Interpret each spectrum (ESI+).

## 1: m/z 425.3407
{"peak_list": [[425.3378, 0.226, "C29H45O2+ precursor"], [339.2212, 0.237], [219.1728, 0.258, "C15H23O+"], [215.1779, 0.277, "C16H23+"], [205.1551, 0.363], [201.1630, 0.518, "C15H21+"], [191.1426, 0.295, "C13H19O+"], [175.1459, 0.423, "C13H19+"], [163.1499, 0.265], [161.1313, 0.932, "C12H17+"], [160.1245, 0.224], [159.1180, 0.394], [149.1301, 0.220], [133.1004, 0.292, "C10H13+"], [121.0982, 0.234], [111.0808, 1.000, "C7H11O+"], [109.1005, 0.215, "C8H13+"], [107.0852, 0.313, "C8H11+"]]}
Assignment: Tentative composition C29H45O2+. (p = 0.65). It comes off at 10.1 min.

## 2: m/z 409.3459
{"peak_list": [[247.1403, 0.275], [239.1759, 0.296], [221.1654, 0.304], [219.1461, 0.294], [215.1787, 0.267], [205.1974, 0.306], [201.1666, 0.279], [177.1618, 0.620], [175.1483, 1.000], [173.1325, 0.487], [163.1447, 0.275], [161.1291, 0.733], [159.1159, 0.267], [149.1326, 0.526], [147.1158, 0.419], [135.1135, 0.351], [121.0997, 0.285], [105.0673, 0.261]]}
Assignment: Tentative composition C29H45O+. Much of the strong signal is not assigned to this ion. It comes off at 10.4 min.

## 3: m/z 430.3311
{"peak_list": [[428.3741, 0.357], [372.1891, 0.118], [339.2224, 0.128], [293.1829, 0.153], [233.1940, 0.108], [230.2077, 0.124], [205.1252, 0.151], [188.1171, 0.108], [175.1487, 0.154, "C13H19+"], [166.0911, 0.673], [165.0910, 1.000, "C10H13O2+"], [151.0746, 0.115, "C9H11O2+"], [149.1304, 0.134, "C11H17+"], [144.1022, 0.141, "C7H14NO2+"], [124.1251, 0.130], [120.0806, 0.205, "C8H10N+"], [111.0813, 0.160, "C7H11O+"], [95.0849, 0.145, "C7H11+"]]}
Assignment: Tentative composition C27H44NO3+. (p = 0.54). It comes off at 10.6 min.

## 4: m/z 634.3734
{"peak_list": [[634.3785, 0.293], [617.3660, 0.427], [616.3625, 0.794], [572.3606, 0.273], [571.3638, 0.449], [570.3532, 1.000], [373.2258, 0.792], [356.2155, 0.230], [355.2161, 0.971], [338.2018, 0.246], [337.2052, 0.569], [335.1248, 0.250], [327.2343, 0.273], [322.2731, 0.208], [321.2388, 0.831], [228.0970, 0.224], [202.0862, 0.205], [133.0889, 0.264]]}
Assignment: Losses from the precursor: H2O to 616.3625, CH2O2 + H2O to 570.3532. It comes off at 10.7 min.

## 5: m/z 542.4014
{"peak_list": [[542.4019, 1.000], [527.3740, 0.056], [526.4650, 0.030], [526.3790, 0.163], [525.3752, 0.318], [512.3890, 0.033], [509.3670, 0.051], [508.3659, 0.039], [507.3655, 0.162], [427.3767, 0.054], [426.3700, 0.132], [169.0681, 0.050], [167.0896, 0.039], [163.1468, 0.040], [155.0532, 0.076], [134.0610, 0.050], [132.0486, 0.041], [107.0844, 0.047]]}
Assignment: Losses from the precursor: NH3 to 525.3752, CH2O to 512.3890, H2O + NH3 to 507.3655. Tentative formulas, best first: C34H56NO2S+, score 0.09. It comes off at 11.0 min.

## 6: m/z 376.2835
{"peak_list": [[374.3514, 0.117], [356.2547, 0.138], [339.2152, 0.080], [313.2063, 0.091], [303.1915, 0.082, "C19H27O3+"], [285.1853, 0.082], [275.1906, 0.085], [256.0954, 0.080], [255.1264, 0.084], [212.0334, 0.094], [186.1431, 0.081], [166.0855, 0.413, "C9H12NO2+"], [161.1346, 0.092], [121.0832, 0.130], [121.0135, 0.082], [120.0806, 1.000, "C8H10N+"], [104.9920, 0.085], [103.0559, 0.125]]}
Assignment: [M+H]+ of C23H37NO3; a weak lead is N-Tetradecanoylphenylalanine, CCCCCCCCCCCCCC(=O)NC(Cc1ccccc1)C(=O)O or something close to it. Likely class: Carboxylic acids and derivatives. (p = 0.59). It comes off at 11.2 min.
Ranked candidates for C23H37NO3 [M+H]+: 0.45 N-Tetradecanoylphenylalanine, CCCCCCCCCCCCCC(=O)NC(Cc1ccccc1)C(=O)O; 0.55 something else

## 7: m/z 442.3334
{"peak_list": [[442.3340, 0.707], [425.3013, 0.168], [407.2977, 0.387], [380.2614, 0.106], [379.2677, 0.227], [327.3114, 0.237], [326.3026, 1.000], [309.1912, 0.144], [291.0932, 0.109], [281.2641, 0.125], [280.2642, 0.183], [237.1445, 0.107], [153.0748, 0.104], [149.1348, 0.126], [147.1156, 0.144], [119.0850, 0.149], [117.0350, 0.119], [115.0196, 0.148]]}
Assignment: Losses from the precursor: H2O + NH3 to 407.2977. By mass alone: 119.0850 C9H11+. It comes off at 12.0 min.

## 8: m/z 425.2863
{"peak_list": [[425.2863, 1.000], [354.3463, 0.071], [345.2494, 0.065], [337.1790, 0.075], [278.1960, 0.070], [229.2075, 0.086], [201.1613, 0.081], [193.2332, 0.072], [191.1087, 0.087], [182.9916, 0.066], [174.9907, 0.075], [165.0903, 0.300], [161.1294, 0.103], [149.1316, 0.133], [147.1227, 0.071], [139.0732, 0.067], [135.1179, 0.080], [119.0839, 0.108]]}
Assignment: Tentative composition C22H42NaO6+. This ion alone may not settle the call. It comes off at 12.0 min.

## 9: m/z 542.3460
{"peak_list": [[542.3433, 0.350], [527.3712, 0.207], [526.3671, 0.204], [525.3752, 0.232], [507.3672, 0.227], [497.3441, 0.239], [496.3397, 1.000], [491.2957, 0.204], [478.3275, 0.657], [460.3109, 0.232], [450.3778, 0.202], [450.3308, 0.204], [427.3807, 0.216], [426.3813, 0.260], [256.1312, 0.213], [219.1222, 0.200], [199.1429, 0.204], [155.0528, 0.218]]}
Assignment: Losses from the precursor: CH2O2 to 496.3397, CH2O2 + H2O to 478.3275. It comes off at 12.0 min.

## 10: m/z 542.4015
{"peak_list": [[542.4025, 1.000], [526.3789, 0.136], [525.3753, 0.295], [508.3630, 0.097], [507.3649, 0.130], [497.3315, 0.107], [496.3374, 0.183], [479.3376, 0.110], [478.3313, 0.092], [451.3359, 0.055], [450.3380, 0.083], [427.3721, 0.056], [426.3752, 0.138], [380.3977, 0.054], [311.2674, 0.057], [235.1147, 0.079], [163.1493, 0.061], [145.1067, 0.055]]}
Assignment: Losses from the precursor: NH3 to 525.3753, H2O + NH3 to 507.3649, C3H9NO2 to 451.3359. By mass alone: 145.1067 C5H13N4O+. It comes off at 12.1 min.

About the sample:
Organisms in the study include: Homo sapiens, Rattus norvegicus
Mass spectrometer: maXis
Preparation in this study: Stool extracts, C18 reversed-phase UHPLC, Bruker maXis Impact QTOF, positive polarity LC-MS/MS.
Material: stool
Method: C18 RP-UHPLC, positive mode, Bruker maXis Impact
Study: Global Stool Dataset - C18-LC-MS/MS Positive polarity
Keywords: Stool
